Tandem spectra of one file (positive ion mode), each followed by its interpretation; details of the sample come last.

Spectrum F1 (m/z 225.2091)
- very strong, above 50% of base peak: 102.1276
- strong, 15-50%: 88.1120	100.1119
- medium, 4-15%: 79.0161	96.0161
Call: Formula: undetermined. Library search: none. The spectrum may be mixed. tR 2.6 min. Collision energy 21.

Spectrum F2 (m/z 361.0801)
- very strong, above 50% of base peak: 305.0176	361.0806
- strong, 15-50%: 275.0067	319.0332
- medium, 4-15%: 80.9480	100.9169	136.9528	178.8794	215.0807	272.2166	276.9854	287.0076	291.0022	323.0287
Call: Likely metal adduct ion. tR 2.6 min. Collision energy 21.

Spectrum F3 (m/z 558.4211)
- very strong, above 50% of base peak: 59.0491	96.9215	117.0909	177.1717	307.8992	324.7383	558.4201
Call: Ion formula C27H60NO10+; adduct and structure open. This scan alone may not settle the call. Much of the strong signal is not assigned to this ion. tR 2.6 min. Collision energy 21.

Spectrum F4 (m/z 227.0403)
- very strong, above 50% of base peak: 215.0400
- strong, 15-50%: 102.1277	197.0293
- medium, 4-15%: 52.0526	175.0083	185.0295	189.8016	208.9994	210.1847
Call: Mass differences fit CH2O to 197.0293, C2H2O to 185.0295. Formula: undetermined. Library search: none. tR 2.6 min. Collision energy 21.

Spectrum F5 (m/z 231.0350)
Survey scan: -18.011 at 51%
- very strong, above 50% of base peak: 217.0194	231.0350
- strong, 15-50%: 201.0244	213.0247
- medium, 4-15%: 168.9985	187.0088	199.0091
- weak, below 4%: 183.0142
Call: Likely metal adduct ion. tR 2.6 min. Collision energy 21.

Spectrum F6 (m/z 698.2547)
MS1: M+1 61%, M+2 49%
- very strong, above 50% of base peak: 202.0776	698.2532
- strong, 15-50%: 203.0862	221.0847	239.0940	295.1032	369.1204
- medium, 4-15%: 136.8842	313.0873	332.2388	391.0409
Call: Likely siloxane background ion. This scan alone may not settle the call. tR 2.6 min. Collision energy 21.

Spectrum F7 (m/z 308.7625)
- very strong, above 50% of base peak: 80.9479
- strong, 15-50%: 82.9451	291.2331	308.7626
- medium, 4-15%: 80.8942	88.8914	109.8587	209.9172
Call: Likely inorganic or metal-containing ion. The spectrum may be mixed. tR 2.6 min. Collision energy 21.

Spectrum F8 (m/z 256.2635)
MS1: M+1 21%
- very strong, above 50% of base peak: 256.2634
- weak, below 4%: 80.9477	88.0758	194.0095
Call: Ion formula C16H34NO+; adduct and structure open. This scan alone may not settle the call. tR 2.7 min. Collision energy 21.

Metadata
Organism: Homo sapiens; human cytomegalovirus
MS platform: Thermo Orbitrap Exploris 240
Sample metadata: material: cultured primary fibroblast cells; time: 72 hours post infection; strain: primary human foreskin fibroblasts (HFF); treatment: HCMV infection with vehicle (water); method: positive mode, reversed phase C18; dna synthesis inhibtor: H20 Time
Project: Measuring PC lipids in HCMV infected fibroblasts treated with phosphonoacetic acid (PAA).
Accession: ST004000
